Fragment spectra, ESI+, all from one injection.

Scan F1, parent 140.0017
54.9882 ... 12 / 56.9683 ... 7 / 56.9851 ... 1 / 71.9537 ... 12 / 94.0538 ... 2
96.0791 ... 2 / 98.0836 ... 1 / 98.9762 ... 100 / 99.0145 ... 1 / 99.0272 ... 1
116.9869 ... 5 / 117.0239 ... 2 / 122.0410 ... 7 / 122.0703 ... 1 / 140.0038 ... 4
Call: Likely inorganic or metal-containing ion. Observed at 19.7 min.

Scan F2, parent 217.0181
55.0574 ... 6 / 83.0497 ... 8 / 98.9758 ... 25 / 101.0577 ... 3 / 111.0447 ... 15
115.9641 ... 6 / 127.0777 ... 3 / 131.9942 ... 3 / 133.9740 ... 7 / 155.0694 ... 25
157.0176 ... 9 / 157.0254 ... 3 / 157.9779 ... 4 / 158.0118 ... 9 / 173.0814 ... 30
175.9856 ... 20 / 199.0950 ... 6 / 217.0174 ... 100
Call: Low-mass fragments fit 111.0447 C6H7O2+, 83.0497 C5H7O+. Formula: undetermined. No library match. Observed at 19.3 min.

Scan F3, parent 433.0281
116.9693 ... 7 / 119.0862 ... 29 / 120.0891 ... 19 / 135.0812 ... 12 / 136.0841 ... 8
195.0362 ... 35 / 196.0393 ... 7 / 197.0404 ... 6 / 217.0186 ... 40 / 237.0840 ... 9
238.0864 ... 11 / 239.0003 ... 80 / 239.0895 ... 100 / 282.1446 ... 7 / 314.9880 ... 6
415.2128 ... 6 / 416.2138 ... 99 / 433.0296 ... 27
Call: Low-mass fragments fit 135.0812 C9H11O+, 119.0862 C9H11+. Formula: undetermined. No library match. Observed at 11.9 min.

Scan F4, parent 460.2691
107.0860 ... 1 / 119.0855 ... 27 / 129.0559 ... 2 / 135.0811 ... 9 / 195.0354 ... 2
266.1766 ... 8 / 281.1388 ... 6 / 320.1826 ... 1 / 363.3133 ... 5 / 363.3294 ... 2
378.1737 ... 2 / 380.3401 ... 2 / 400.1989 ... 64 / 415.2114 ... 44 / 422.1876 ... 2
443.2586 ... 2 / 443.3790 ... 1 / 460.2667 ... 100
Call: Losses from the precursor: C2H7N to 415.2114. Low-mass fragments fit 135.0811 C9H11O+, 119.0855 C9H11+. Formula: undetermined. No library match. Observed at 14.4 min.

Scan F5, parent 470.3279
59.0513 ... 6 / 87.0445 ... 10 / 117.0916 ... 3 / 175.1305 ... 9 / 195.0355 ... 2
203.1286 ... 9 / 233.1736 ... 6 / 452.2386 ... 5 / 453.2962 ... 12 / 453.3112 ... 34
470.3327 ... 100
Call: Low-mass fragments fit 117.0916 C6H13O2+, 87.0445 C4H7O2+. Formula: undetermined. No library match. Observed at 18.0 min.

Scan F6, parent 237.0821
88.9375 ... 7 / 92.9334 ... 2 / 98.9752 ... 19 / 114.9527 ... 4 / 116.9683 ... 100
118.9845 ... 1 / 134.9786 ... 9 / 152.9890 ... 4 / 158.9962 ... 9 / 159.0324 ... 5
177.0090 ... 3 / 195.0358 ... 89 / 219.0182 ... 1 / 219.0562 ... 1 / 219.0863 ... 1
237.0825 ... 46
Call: Likely calcium adduct ion: CaC8H21O3S+. Observed at 19.8 min.

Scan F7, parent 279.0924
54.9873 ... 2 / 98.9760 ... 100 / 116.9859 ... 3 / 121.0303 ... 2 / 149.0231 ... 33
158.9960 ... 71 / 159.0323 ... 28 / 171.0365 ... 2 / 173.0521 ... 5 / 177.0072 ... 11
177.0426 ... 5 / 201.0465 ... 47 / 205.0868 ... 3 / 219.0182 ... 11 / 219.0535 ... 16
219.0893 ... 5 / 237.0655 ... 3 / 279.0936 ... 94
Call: Composition C18H16OP+; not identified further. Some main peaks are unassigned, so the spectrum may be mixed. Observed at 19.7 min.

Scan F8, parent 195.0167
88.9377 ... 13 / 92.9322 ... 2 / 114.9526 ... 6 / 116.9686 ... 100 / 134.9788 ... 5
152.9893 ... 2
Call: Likely inorganic or metal-containing ion. Observed at 15.1 min.

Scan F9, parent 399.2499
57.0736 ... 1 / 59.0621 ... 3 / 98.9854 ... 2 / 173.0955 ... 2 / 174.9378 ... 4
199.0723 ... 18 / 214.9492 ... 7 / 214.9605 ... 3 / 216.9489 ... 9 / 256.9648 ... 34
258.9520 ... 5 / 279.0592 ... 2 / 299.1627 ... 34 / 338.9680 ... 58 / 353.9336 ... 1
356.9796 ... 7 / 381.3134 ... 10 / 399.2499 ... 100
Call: Ion formula probably C18H40O7P+. Observed at 19.3 min.

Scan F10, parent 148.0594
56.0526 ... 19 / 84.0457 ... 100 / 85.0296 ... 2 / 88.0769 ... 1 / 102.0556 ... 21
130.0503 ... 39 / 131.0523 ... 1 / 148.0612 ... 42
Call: Losses from the precursor: H2O to 130.0503. Low-mass fragments fit 130.0503 C5H8NO3+, 102.0556 C4H8NO2+. Formula: undetermined. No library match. Observed at 18.0 min.

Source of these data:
Species: Homo sapiens
Study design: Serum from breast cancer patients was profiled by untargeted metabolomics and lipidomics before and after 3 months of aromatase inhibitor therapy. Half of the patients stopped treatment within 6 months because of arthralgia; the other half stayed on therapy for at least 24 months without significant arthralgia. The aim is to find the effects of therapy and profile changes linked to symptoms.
Time: 3 months
Method: positive mode
Material: serum
Clinical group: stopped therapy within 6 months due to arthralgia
Treatment: aromatase inhibitor therapy
Dataset: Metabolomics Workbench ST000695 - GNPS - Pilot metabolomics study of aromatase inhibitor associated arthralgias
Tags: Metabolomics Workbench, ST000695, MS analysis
